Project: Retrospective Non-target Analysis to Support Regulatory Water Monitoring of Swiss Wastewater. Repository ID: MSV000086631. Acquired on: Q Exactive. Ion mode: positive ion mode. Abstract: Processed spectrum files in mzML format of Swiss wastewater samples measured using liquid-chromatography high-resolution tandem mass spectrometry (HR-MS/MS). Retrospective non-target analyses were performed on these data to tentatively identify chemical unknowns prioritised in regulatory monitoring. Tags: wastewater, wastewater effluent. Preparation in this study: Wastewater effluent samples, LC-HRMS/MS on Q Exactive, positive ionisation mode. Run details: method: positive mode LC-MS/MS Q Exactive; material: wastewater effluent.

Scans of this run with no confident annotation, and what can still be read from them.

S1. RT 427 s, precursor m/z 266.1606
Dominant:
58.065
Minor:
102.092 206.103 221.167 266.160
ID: Tentative composition C11H24NO6+.
Fragment ions: 58.065 C3H8N+; 102.092 C5H12NO+; 206.103 C8H16NO5+ loss of C3H8O; 266.160 C11H24NO6+ (precursor)

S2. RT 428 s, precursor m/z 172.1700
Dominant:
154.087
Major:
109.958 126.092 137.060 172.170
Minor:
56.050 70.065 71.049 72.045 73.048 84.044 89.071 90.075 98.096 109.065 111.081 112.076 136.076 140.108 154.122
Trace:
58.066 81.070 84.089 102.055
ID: Likely formula C10H21NO ([M+H]+, ion C10H22NO+). Much of the strong signal is not assigned to this ion.

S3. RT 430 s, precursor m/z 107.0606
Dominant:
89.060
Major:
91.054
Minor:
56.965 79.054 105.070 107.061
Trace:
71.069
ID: Tentative composition C6H7N2+. This spectrum alone may not be enough to confirm it. Much of the strong signal is not assigned to this ion.

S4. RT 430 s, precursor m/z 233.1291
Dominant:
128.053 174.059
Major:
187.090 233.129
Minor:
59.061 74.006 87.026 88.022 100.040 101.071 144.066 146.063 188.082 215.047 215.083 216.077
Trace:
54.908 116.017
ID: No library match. No confident formula. Small ions: 101.071 C4H9N2O+, 100.040 C4H6NO2+, 59.061 C2H7N2+.

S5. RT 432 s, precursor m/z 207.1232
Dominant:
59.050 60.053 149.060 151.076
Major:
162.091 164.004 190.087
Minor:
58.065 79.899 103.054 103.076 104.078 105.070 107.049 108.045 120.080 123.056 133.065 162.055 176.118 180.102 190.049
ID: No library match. No confident formula. Small ions: 123.056 C6H7N2O+, 108.045 C6H6NO+, 103.076 C5H11O2+, 59.050 C3H7O+, 58.065 C3H8N+.

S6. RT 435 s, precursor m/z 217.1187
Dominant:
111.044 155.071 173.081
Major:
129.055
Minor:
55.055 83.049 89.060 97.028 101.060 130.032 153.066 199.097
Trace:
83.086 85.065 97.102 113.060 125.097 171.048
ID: Tentative composition C9H17N2O4+. This ion alone may not settle the call.
Fragment ions: 55.055 C4H7+; 83.049 C5H7O+; 83.086 C6H11+; 85.065 C5H9O+; 89.060 C4H9O2+; 97.028 C5H5O2+; 97.102 C7H13+; 101.060 C5H9O2+; 111.044 C6H7O2+; 113.060 C6H9O2+; 125.097 C8H13O+ loss of CH4N2O3; 129.055 C6H9O3+ loss of C3H8N2O; 153.066 C7H9N2O2+ loss of C2H8O2; 155.071 C8H11O3+ loss of CH6N2O; 173.081 C8H13O4+ loss of CH4N2

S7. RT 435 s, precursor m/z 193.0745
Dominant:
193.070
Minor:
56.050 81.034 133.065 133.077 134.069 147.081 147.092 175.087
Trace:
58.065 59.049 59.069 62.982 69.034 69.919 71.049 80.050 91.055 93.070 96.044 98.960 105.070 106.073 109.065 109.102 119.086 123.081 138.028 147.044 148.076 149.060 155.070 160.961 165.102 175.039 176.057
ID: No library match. No confident formula. Small ions: 123.081 C8H11O+, 119.086 C9H11+, 91.055 C7H7+, 71.049 C4H7O+, 59.049 C3H7O+, 58.065 C3H8N+, 56.050 C3H6N+.

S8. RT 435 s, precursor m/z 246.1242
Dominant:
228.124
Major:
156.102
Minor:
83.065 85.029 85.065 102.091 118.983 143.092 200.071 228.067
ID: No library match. No confident formula. Small ions: 156.102 C8H14NO2+, 102.091 C5H12NO+, 85.029 C4H5O2+.

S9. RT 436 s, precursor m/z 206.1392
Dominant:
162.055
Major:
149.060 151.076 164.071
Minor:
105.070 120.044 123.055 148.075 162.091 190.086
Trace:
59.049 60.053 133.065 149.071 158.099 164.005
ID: Tentative composition C9H20NO4+. This spectrum alone may not be enough to confirm it. Much of the strong signal is not assigned to this ion.

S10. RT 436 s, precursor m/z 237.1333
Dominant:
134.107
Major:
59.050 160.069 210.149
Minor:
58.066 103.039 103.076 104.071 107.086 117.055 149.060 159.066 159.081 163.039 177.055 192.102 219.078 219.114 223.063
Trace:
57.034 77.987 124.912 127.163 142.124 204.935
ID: Tentative composition C10H21O6+. This scan alone may not settle the call. Much of the strong signal is not assigned to this ion.

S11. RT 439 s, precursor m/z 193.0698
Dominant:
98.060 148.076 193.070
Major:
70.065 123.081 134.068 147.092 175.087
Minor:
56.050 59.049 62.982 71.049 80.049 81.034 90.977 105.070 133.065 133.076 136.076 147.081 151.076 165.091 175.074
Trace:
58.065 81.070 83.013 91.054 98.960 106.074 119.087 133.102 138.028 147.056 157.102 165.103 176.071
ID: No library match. No confident formula. Small ions: 147.081 C10H11O+, 133.102 C10H13+, 123.081 C8H11O+, 105.070 C8H9+, 98.060 C5H8NO+, 91.054 C7H7+, 81.070 C6H9+, 81.034 C5H5O+, 71.049 C4H7O+, 70.065 C4H8N+, 59.049 C3H7O+, 58.065 C3H8N+, 56.050 C3H6N+. Possible markers: 70.065 (proline immonium).

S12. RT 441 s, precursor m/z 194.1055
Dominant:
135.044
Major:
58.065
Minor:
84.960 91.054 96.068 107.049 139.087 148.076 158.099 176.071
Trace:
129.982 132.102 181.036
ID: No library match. No confident formula. Small ions: 139.087 C7H11N2O+, 58.065 C3H8N+.

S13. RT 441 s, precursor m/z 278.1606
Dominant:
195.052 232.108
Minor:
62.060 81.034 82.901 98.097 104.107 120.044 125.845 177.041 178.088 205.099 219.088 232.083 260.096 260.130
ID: Tentative composition C12H24NO6+. This ion alone may not settle the call. Much of the strong signal is not assigned to this ion.

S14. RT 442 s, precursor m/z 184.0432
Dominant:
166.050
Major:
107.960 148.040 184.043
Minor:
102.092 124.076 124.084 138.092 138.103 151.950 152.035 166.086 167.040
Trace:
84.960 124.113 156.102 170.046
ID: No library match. No confident formula. Small ions: 124.076 C7H10NO+.

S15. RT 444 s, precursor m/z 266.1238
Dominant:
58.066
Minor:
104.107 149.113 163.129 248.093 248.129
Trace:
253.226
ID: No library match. Formula candidates: C10H20NO7+, score 0.43. Small ions: 104.107 C5H14NO+, 58.066 C3H8N+.

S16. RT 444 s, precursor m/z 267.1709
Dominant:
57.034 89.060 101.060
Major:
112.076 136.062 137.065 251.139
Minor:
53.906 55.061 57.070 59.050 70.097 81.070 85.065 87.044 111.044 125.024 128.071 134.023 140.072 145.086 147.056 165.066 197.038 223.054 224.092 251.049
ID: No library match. Formula candidates: C14H23N2O3+, score 0.30. Small ions: 145.086 C7H13O3+, 128.071 C6H10NO2+, 125.024 C6H5O3+, 112.076 C6H10NO+, 111.044 C6H7O2+, 101.060 C5H9O2+, 89.060 C4H9O2+, 87.044 C4H7O2+, 85.065 C5H9O+, 81.070 C6H9+, 59.050 C3H7O+, 57.070 C4H9+, 57.034 C3H5O+. Possible markers: 89.060 (polyethylene glycol unit).
